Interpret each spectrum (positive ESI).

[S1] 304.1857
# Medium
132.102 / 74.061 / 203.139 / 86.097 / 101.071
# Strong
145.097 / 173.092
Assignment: C13H26N3O5+; most likely C13H25N3O5 as [M+H]+. No structure assigned. Retention time: 400 s.
Peak formulas, by exact mass: 203.139 C9H19N2O3+; 173.092 C7H13N2O3+; 145.097 C6H13N2O2+; 132.102 C6H14NO2+; 101.071 C4H9N2O+; 86.097 C5H12N+; 74.061 C3H8NO+
Ranked candidates for C13H25N3O5 [M+H]+: Thr-Ala-Leu, CC(C)CC(NC(=O)C(C)NC(=O)C(N)C(C)O)C(=O)O (10%); Thr-Ala-Ile, CCC(C)C(NC(=O)C(C)NC(=O)C(N)C(C)O)C(=O)O (10%); something else (80%)

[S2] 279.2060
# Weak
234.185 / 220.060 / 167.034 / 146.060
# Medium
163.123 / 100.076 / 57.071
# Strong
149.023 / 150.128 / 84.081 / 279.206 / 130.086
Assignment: Ion formula probably C16H27N2O2+. Class: Carboxylic acids and derivatives. Retention time: 396 s.
Peak formulas, by exact mass: 279.206 C16H27N2O2+ precursor; 234.185 C15H24NO+; 163.123 C10H15N2+; 150.128 C10H16N+; 130.086 C6H12NO2+; 100.076 C5H10NO+; 84.081 C5H10N+; 57.071 C4H9+

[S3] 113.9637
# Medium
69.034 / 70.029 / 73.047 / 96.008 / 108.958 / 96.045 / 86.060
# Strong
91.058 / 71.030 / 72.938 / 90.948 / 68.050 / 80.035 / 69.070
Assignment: No confident formula. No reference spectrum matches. Retention time: 398 s.

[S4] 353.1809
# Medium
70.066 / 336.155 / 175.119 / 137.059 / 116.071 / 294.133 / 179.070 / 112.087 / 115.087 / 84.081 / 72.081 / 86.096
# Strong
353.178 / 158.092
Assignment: Neutral losses: NH3 to 336.155. Fragments with one fitting formula: 158.092 C6H12N3O2+, 116.071 C5H10NO2+, 115.087 C5H11N2O+, 112.087 C5H10N3+, 86.096 C5H12N+, 72.081 C4H10N+. Often a marker: 86.096 (leucine or isoleucine immonium); isomers are possible. No confident formula. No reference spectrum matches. Retention time: 398 s.

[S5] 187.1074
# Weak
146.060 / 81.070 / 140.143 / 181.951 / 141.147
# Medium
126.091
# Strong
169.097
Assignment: Ion formula probably C8H15N2O3+. This spectrum alone may not be enough to confirm it. Retention time: 401 s.
Peak formulas, by exact mass: 169.097 C8H13N2O2+; 126.091 C7H12NO+; 81.070 C6H9+
Ranked candidates for C8H14N2O3 [M+H]+: 4-(5-methyl-2-oxoimidazolidin-4-yl)butanoic acid, CC1NC(=O)NC1CCCC(=O)O (26%); 5-(2-oxoimidazolidin-4-yl)pentanoic acid, O=C(O)CCCCC1CNC(=O)N1 (3%); something else (71%)

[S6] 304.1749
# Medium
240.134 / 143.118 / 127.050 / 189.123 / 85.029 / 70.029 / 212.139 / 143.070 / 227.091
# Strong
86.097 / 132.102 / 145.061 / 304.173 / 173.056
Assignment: Ion formula probably C14H26NO6+. This spectrum alone may not be enough to confirm it. Retention time: 396 s.
Peak formulas, by exact mass: 304.173 C14H26NO6+ precursor; 227.091 C11H15O5+; 143.070 C7H11O3+; 132.102 C6H14NO2+; 86.097 C5H12N+; 85.029 C4H5O2+; 70.029 C3H4NO+

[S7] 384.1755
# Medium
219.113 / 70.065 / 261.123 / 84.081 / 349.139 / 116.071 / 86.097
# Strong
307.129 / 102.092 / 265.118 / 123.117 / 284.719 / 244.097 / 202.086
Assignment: Ion formula probably C17H26N3O7+. Retention time: 397 s.
Peak formulas, by exact mass: 349.139 C17H21N2O6+; 307.129 C15H19N2O5+; 265.118 C13H17N2O4+; 261.123 C14H17N2O3+; 244.097 C14H14NO3+; 219.113 C12H15N2O2+; 202.086 C12H12NO2+; 123.117 C9H15+; 116.071 C5H10NO2+; 102.092 C5H12NO+; 86.097 C5H12N+; 84.081 C5H10N+; 70.065 C4H8N+

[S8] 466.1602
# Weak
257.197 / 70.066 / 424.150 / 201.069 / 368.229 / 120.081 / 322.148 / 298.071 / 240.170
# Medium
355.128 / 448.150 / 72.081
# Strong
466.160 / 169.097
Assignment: Neutral losses: H2O to 448.150, C2H2O to 424.150. Candidate ion formulas, none certain: C24H24N3O7+ (56% of fragment height). Top candidate: [M+H]+ of C24H23N3O7. Assuming C24H24N3O7+: fragments: 448.150 C24H22N3O6+, 424.150 C22H22N3O6+, 355.128 C19H19N2O5+, 298.071 C16H12NO5+, 201.069 C16H9+, 169.097 C8H13N2O2+, 120.081 C8H10N+, 72.081 C4H10N+, 70.066 C4H8N+. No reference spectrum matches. Retention time: 400 s.

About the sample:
Species: Mus musculus
Treatment: high-fat diet
Study: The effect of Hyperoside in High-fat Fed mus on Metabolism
Tags: hyperin, intestinal flora, transcriptomics, metabolomics
Accession: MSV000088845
